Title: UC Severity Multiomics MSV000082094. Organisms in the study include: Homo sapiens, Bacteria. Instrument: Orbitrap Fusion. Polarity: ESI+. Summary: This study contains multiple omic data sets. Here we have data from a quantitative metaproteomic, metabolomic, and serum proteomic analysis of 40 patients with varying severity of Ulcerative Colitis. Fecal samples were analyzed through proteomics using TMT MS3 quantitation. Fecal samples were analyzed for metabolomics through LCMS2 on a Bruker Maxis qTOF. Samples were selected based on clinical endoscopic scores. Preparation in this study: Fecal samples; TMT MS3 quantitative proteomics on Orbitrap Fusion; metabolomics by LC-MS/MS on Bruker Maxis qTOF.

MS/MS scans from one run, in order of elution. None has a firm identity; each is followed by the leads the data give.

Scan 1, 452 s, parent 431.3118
161.133: 30
162.135: 13
165.088: 19
171.113: 10
201.162: 12 <C15H21+>
213.164: 11 <C16H21+>
253.192: 41 <C19H25+>
271.204: 100 <C19H27O+>
272.212: 20 <C19H28O+•>
413.310: 10
Call: Ion C27H43O4+, likely [M+H]+ of C27H42O4; structure open. This scan alone may not settle the call.

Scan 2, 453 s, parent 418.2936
95.086: 16 <C7H11+>
136.040: 57 <C7H6NO2+>
137.060: 100 <C8H9O2+>
138.062: 16
152.031: 25
165.089: 49 <C10H13O2+>
177.089: 22 <C11H13O2+>
180.029: 14 <C8H6NO4+>
191.106: 17 <C12H15O2+>
205.121: 17 <C13H17O2+>
Call: Best ion formula, uncertain: C25H40NO4+.

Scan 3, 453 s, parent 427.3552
109.101: 13 <C8H13+>
121.102: 21 <C9H13+>
133.102: 14 <C10H13+>
135.118: 13
161.129: 12
165.090: 100 <C10H13O2+>
166.095: 14
177.162: 13
187.146: 15 <C14H19+>
189.164: 15 <C14H21+>
Call: Best ion formula, uncertain: C29H47O2+.

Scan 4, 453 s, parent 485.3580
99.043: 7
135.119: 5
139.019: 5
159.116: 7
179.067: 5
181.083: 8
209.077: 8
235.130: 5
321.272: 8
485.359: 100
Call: Best ion formula, uncertain: C29H50NaO4+. This ion alone may not settle the call.

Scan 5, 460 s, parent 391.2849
107.086: 35
121.101: 18 <C9H13+>
137.058: 100 <C8H9O2+>
163.075: 23 <C10H11O2+>
177.090: 72 <C11H13O2+>
191.106: 24 <C12H15O2+>
201.162: 21 <C15H21+>
213.162: 20 <C16H21+>
215.179: 22 <C16H23+>
309.259: 28
Call: Best ion formula, uncertain: C24H39O4+. This scan alone may not settle the call.

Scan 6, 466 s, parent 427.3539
105.070: 10 <C8H9+>
107.087: 8
109.099: 7
119.084: 11
130.055: 7
137.091: 16
149.136: 7
164.087: 8
165.091: 100 <C10H13O2+>
189.159: 7
Call: Ion C29H47O2+, likely [M+H]+ of C29H46O2; structure open.

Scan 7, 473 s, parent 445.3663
109.064: 9 <C7H9O+>
122.074: 8
123.042: 9
123.117: 8 <C9H15+>
128.063: 7
165.091: 100 <C10H13O2+>
166.092: 23
167.096: 9
255.122: 7
443.330: 53
Call: Best ion formula, uncertain: C29H49O3+.

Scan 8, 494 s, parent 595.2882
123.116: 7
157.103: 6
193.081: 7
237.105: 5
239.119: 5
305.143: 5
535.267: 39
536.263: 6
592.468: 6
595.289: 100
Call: Precursor loses C2H4O2 to 535.267. By mass alone: 123.116 C9H15+. No formula scored well. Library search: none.

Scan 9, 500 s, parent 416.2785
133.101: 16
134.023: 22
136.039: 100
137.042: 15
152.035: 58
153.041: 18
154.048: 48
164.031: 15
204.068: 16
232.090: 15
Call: The ion is C25H38NO4+. This scan alone may not settle the call.

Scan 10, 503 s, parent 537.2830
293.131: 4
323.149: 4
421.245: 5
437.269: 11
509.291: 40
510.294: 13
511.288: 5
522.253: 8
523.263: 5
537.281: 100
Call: Precursor loses CO to 509.291. No formula scored well. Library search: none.

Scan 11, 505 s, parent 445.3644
109.101: 4 <C8H13+>
137.096: 14 <C9H13O+>
138.101: 4
165.091: 100 <C10H13O2+>
166.093: 14
177.089: 4
177.125: 3
205.123: 4
237.142: 3
241.193: 4
Call: Ion C29H49O3+, likely [M+H]+ of C29H48O3; structure open.
Structure candidates for C29H48O3 [M+H]+, most likely first: 0.09 Cc1c(C)c2c(c(C)c1O)CCC(C)(CCCC(C)CCCC(C)CCCC(C)C=O)O2 (in silico) | 0.04 Cc1c(C)c2c(c(C)c1O)CCC(C)(CCCC(C)CCCC(C)CCCC1(C)CO1)O2 (in silico) | 0.03 Cc1c(C)c2c(c(C)c1O)CC(=O)C(C)(CCCC(C)CCCC(C)CCCC(C)C)O2 | 0.84 something else

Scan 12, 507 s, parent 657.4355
163.111: 11 <C11H15O+>
219.175: 11
267.124: 100 <C14H19O5+>
323.185: 89 <C18H27O5+>
324.185: 24 <C25H24+•>
415.174: 29 <C23H27O7+>
416.178: 8
433.183: 12 <C23H29O8+>
471.239: 20 <C27H35O7+>
527.299: 12 <C31H43O7+>
Call: Tentatively CC(C)(C)c1cc(CCC(=O)OCC(CO)(CO)COC(=O)CCc2cc(C(C)(C)C)c(O)c(C(C)(C)C)c2)cc(C(C)(C)C)c1O (C39H60O8, [M+H]+). Class: Benzene and substituted derivatives.
Structure candidates for C39H60O8 [M+H]+, most likely first: 0.63 CC(C)(C)c1cc(CCC(=O)OCC(CO)(CO)COC(=O)CCc2cc(C(C)(C)C)c(O)c(C(C)(C)C)c2)cc(C(C)(C)C)c1O | 0.07 CC(C)(C)c1cc(CCC(=O)OCC(C)(COC(=O)CCc2cc(C(C)(C)C)c(O)c(C(C)(C)C)c2)C(O)O)cc(C(C)(C)C)c1O | 0.30 something else

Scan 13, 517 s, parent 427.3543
135.079: 12 <C9H11O+>
138.100: 9
149.092: 18
163.112: 13 <C11H15O+>
165.091: 100 <C10H13O2+>
166.091: 15
177.087: 12
187.109: 9
191.103: 25
205.120: 18 <C13H17O2+>
Call: Ion C29H47O2+, likely [M+H]+ of C29H46O2; structure open.

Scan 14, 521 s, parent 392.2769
108.045: 23 <C6H6NO+>
110.060: 14 <C6H8NO+>
136.038: 100 <C7H6NO2+>
137.042: 9
138.053: 9 <C7H8NO2+>
154.049: 9 <C7H8NO3+>
164.035: 9
234.104: 5
374.264: 9
392.276: 19 <precursor>
Call: [M+H]+ of C23H37NO4; probably 5-(hexadecanoylamino)-2-hydroxybenzoic acid, CCCCCCCCCCCCCCCC(=O)Nc1ccc(O)c(C(=O)O)c1 or a near isomer.
Structure candidates for C23H37NO4 [M+H]+, most likely first: 0.73 5-(hexadecanoylamino)-2-hydroxybenzoic acid, CCCCCCCCCCCCCCCC(=O)Nc1ccc(O)c(C(=O)O)c1 | 0.27 something else

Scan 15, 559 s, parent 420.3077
92.050: 11 <C6H6N+>
108.045: 22 <C6H6NO+>
110.060: 31 <C6H8NO+>
117.033: 8 <C8H5O+>
136.039: 100 <C7H6NO2+>
137.040: 11
138.056: 15
154.050: 28 <C7H8NO3+>
164.032: 8
402.298: 11 <C25H40NO3+>
Call: [M+H]+ of C25H41NO4; probably 2-hydroxy-5-(octadecanoylamino)benzoic acid, CCCCCCCCCCCCCCCCCC(=O)Nc1ccc(O)c(C(=O)O)c1 or a near isomer.
Structure candidates for C25H41NO4 [M+H]+, most likely first: 0.73 2-hydroxy-5-(octadecanoylamino)benzoic acid, CCCCCCCCCCCCCCCCCC(=O)Nc1ccc(O)c(C(=O)O)c1 | 0.27 something else
